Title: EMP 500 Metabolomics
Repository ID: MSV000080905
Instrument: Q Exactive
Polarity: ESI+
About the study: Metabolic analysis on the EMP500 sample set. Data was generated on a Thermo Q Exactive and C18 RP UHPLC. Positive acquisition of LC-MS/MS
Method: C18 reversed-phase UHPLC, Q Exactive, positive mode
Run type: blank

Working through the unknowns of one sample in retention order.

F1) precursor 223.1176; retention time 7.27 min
Mz 73.029 Int 100 = C3H5O2+; Mz 73.065 Int 3; Mz 89.060 Int 59 = C4H9O2+; Mz 107.070 Int 3; Mz 113.964 Int 6; Mz 133.086 Int 19; Mz 141.959 Int 3; Mz 151.097 Int 3; Mz 155.975 Int 9; Mz 156.983 Int 3; Mz 158.997 Int 2; Mz 159.969 Int 5; Mz 176.981 Int 2; Mz 177.007 Int 3; Mz 177.112 Int 2; Mz 177.956 Int 5; Mz 195.123 Int 10 = C8H19O5+ (loss of CO); Mz 199.997 Int 2; Mz 200.972 Int 6
[M+H]+ of C9H18O6; a weak lead is 2-[2-[2-(2-hydroxyethoxy)ethoxy]ethoxy]ethyl formate, O=COCCOCCOCCOCCO or something close to it. Class: Carboxylic acids and derivatives.
Structure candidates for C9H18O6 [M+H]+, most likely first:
  2-[2-[2-(2-hydroxyethoxy)ethoxy]ethoxy]ethyl formate, O=COCCOCCOCCOCCO 44%
  none of these 56%

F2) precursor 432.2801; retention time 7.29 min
Mz 87.044 Int 6 = C4H7O2+; Mz 89.060 Int 100 = C4H9O2+; Mz 107.070 Int 2; Mz 131.070 Int 3; Mz 133.086 Int 60; Mz 177.112 Int 15 = C8H17O4+; Mz 221.139 Int 3; Mz 415.254 Int 12 = C18H39O10+ (loss of NH3)
Likely Nonaethylene glycol, OCCOCCOCCOCCOCCOCCOCCOCCOCCO (C18H38O10, [M+NH4]+).
Structure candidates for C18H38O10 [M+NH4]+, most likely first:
  Nonaethylene glycol, OCCOCCOCCOCCOCCOCCOCCOCCOCCO 88%
  none of these 12%

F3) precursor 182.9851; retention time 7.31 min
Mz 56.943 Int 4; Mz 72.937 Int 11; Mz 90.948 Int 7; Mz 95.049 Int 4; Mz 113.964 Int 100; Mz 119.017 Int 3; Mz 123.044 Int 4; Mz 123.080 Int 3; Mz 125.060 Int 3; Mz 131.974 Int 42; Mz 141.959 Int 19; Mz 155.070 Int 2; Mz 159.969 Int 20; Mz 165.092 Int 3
Reads as inorganic or metal-containing ion.

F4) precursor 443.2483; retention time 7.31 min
Mz 73.029 Int 100 = C3H5O2+; Mz 87.044 Int 5 = C4H7O2+; Mz 89.060 Int 89 = C4H9O2+; Mz 117.055 Int 2; Mz 133.086 Int 47; Mz 177.112 Int 7 = C8H17O4+; Mz 205.107 Int 2
Likely formula C19H38O11 ([M+H]+, ion C19H39O11+).
Structure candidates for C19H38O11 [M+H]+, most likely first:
  O=COCCOCCOCCOCCOCCOCCOCCOCCOCCO (in silico) 17%
  O=C(O)CCOCCOCCOCCOCCOCCOCCOCCOCCO 5%
  none of these 78%

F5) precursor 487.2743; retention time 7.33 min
Mz 67.057 Int 2; Mz 73.029 Int 100 = C3H5O2+; Mz 80.948 Int 3; Mz 87.044 Int 2; Mz 89.060 Int 84 = C4H9O2+; Mz 100.850 Int 2; Mz 133.086 Int 39; Mz 177.113 Int 9 = C8H17O4+; Mz 205.107 Int 4; Mz 215.909 Int 2; Mz 220.206 Int 2
Tentative composition C21H43O12+. This ion alone may not settle the call.

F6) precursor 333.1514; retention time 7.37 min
Mz 58.056 Int 2; Mz 82.945 Int 2; Mz 105.033 Int 3 = C7H5O+; Mz 148.899 Int 2; Mz 149.060 Int 45 = C9H9O2+; Mz 150.063 Int 10; Mz 201.245 Int 2; Mz 327.176 Int 2; Mz 333.151 Int 100 = precursor
[M+Na]+ of C13H26O8; best candidate, uncertain: O=COCCOCCOCCOCCOCCOCCO. Class: Carboxylic acids and derivatives. This ion alone may not settle the call.

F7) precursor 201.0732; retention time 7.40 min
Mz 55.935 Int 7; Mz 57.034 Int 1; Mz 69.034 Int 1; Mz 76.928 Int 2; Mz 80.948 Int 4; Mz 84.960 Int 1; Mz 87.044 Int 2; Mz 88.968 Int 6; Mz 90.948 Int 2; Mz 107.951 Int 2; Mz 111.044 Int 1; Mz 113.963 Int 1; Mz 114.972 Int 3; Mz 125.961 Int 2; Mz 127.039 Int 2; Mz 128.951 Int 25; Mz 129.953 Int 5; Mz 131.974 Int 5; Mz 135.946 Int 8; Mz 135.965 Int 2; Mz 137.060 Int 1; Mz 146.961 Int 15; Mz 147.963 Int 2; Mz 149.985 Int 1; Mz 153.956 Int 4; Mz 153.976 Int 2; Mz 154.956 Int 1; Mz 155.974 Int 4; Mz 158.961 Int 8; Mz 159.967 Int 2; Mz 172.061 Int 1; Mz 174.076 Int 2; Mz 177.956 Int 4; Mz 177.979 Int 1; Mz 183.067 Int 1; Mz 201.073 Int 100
Reads as inorganic or metal-containing ion. A better scan would help confirm this.

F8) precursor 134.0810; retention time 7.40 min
Mz 51.941 Int 3; Mz 55.018 Int 2 = C3H3O+ (loss of C2H9NO2); Mz 56.050 Int 16 = C3H6N+ (loss of C2H6O3); Mz 56.965 Int 14; Mz 57.034 Int 17 = C3H5O+ (loss of C2H7NO2); Mz 68.050 Int 2 = C4H6N+ (loss of CH6O3); Mz 69.034 Int 5 = C4H5O+ (loss of CH7NO2); Mz 71.029 Int 10; Mz 73.029 Int 31 = C3H5O2+ (loss of C2H7NO); Mz 73.065 Int 3 = C4H9O+ (loss of CH3NO2); Mz 74.931 Int 53; Mz 76.928 Int 22; Mz 84.960 Int 12; Mz 86.060 Int 22 = C4H8NO+ (loss of CH4O2); Mz 87.044 Int 4 = C4H7O2+ (loss of CH5NO); Mz 88.022 Int 3; Mz 89.060 Int 23 = C4H9O2+ (loss of CH3NO); Mz 90.001 Int 4; Mz 91.023 Int 5; Mz 92.900 Int 12; Mz 92.950 Int 5; Mz 95.020 Int 2; Mz 97.029 Int 5; Mz 99.006 Int 6; Mz 100.028 Int 5; Mz 104.071 Int 17 = C4H10NO2+ (loss of CH2O); Mz 105.070 Int 3; Mz 107.049 Int 4; Mz 107.085 Int 6; Mz 116.071 Int 35 = C5H10NO2+ (loss of H2O); Mz 134.081 Int 100 = precursor
Composition C5H12NO3+; not identified further.

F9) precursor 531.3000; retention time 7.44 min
Mz 73.029 Int 100 = C3H5O2+; Mz 80.948 Int 11; Mz 87.044 Int 8 = C4H7O2+; Mz 89.060 Int 59 = C4H9O2+; Mz 133.086 Int 30; Mz 177.113 Int 6 = C8H17O4+; Mz 364.209 Int 6; Mz 483.360 Int 5; Mz 510.394 Int 6
Tentative composition C23H47O13+.
Structure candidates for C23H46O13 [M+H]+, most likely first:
  O=C(O)CCOCCOCCOCCOCCOCCOCCOCCOCCOCCOCCO 11%
  O=COCCOCCOCCOCCOCCOCCOCCOCCOCCOCCOCCO (in silico) 7%
  COC(=O)COCCOCCOCCOCCOCCOCCOCCOCCOCCOCCO 6%
  none of these 76%

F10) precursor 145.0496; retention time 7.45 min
Mz 53.039 Int 2; Mz 55.018 Int 6 = C3H3O+ (loss of C3H6O3); Mz 56.965 Int 4; Mz 57.034 Int 6 = C3H5O+ (loss of C3H4O3); Mz 69.034 Int 19 = C4H5O+ (loss of C2H4O3); Mz 71.049 Int 30 = C4H7O+ (loss of C2H2O3); Mz 73.029 Int 2; Mz 81.014 Int 9; Mz 81.034 Int 13 = C5H5O+ (loss of CH2O2 + H2O); Mz 83.013 Int 3; Mz 84.960 Int 38; Mz 85.029 Int 27 = C4H5O2+ (loss of C2H4O2); Mz 85.040 Int 5; Mz 87.008 Int 3; Mz 90.020 Int 7; Mz 97.008 Int 4; Mz 97.028 Int 23 = C5H5O2+ (loss of CH4O2); Mz 99.044 Int 100 = C5H7O2+ (loss of CH2O2); Mz 100.047 Int 3; Mz 102.970 Int 9; Mz 109.028 Int 7 = C6H5O2+ (loss of 2 H2O); Mz 110.012 Int 2; Mz 115.039 Int 3; Mz 120.981 Int 3; Mz 121.966 Int 11; Mz 122.019 Int 60; Mz 127.039 Int 34 = C6H7O3+ (loss of H2O); Mz 145.050 Int 30 = precursor
Tentative composition C6H9O4+.

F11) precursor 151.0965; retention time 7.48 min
Mz 56.965 Int 4; Mz 57.034 Int 3; Mz 73.029 Int 3; Mz 74.931 Int 3; Mz 86.060 Int 4; Mz 87.004 Int 7; Mz 88.004 Int 7; Mz 88.023 Int 3; Mz 89.060 Int 100 = C4H9O2+ (loss of C2H6O2); Mz 97.009 Int 4; Mz 97.029 Int 3; Mz 98.975 Int 3; Mz 100.024 Int 8; Mz 104.071 Int 4; Mz 105.004 Int 4; Mz 107.070 Int 4; Mz 110.012 Int 3; Mz 113.964 Int 3; Mz 116.986 Int 3; Mz 118.035 Int 2; Mz 119.018 Int 8; Mz 122.019 Int 5; Mz 123.081 Int 2; Mz 128.019 Int 15; Mz 129.021 Int 2; Mz 132.065 Int 4; Mz 133.086 Int 2; Mz 137.028 Int 2; Mz 146.030 Int 2; Mz 151.097 Int 3 = precursor
[M+H]+ of C6H14O4; a weak lead is Triethylene glycol, OCCOCCOCCO or something close to it.
Structure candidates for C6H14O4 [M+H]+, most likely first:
  Triethylene glycol, OCCOCCOCCO 46%
  none of these 54%

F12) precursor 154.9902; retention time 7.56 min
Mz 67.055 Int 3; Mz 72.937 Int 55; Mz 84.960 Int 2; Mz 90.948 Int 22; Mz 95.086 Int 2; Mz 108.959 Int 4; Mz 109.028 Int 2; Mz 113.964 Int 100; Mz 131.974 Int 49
Reads as inorganic or metal-containing ion.

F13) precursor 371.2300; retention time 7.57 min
Mz 73.029 Int 13 = C3H5O2+; Mz 87.044 Int 5 = C4H7O2+; Mz 89.060 Int 100 = C4H9O2+; Mz 107.071 Int 3; Mz 133.086 Int 59; Mz 177.112 Int 12 = C8H17O4+; Mz 327.201 Int 6 = C14H31O8+ (loss of C2H4O); Mz 371.228 Int 2 = precursor
[M+H]+ of C16H34O9; best candidate, uncertain: Octaethylene glycol, OCCOCCOCCOCCOCCOCCOCCOCCO.
Structure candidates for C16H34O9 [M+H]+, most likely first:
  Octaethylene glycol, OCCOCCOCCOCCOCCOCCOCCOCCO 66%
  none of these 34%

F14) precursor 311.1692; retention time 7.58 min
Mz 73.029 Int 79 = C3H5O2+; Mz 80.948 Int 4; Mz 87.044 Int 4; Mz 89.060 Int 100 = C4H9O2+; Mz 107.070 Int 3; Mz 133.086 Int 41; Mz 177.112 Int 8 = C8H17O4+; Mz 239.149 Int 7 = C10H23O6+ (loss of C3H4O2); Mz 283.175 Int 9 = C12H27O7+ (loss of CO)
Likely O=COCCOCCOCCOCCOCCOCCO (C13H26O8, [M+H]+). Class: Carboxylic acids and derivatives.
Structure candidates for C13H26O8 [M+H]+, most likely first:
  O=COCCOCCOCCOCCOCCOCCO 71%
  O=C(O)CCOCCOCCOCCOCCOCCO 3%
  none of these 26%

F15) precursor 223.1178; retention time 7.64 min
Mz 73.029 Int 100 = C3H5O2+; Mz 89.060 Int 56 = C4H9O2+; Mz 107.070 Int 3; Mz 113.964 Int 6; Mz 117.091 Int 3; Mz 133.086 Int 18; Mz 141.959 Int 5; Mz 151.097 Int 3; Mz 155.975 Int 7; Mz 156.983 Int 3; Mz 159.969 Int 6; Mz 177.007 Int 2; Mz 177.112 Int 2; Mz 177.956 Int 4; Mz 195.123 Int 10 = C8H19O5+ (loss of CO); Mz 199.997 Int 2; Mz 200.972 Int 7
[M+H]+ of C9H18O6; a weak lead is 2-[2-[2-(2-hydroxyethoxy)ethoxy]ethoxy]ethyl formate, O=COCCOCCOCCOCCO or something close to it. Class: Carboxylic acids and derivatives.
Structure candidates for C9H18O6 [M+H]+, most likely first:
  2-[2-[2-(2-hydroxyethoxy)ethoxy]ethoxy]ethyl formate, O=COCCOCCOCCOCCO 44%
  none of these 56%

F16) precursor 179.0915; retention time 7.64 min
Mz 56.965 Int 13; Mz 73.029 Int 100 = C3H5O2+; Mz 85.029 Int 6 = C4H5O2+ (loss of C3H10O3); Mz 89.060 Int 10 = C4H9O2+ (loss of C3H6O3); Mz 97.991 Int 6; Mz 116.002 Int 5; Mz 119.049 Int 4; Mz 127.039 Int 5 = C6H7O3+ (loss of CH8O2); Mz 128.951 Int 2; Mz 145.049 Int 3; Mz 155.975 Int 4
Tentative composition C7H15O5+.
Structure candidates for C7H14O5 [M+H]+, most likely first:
  2-[2-(2-hydroxyethoxy)ethoxy]ethyl formate, O=COCCOCCOCCO 23%
  none of these 77%
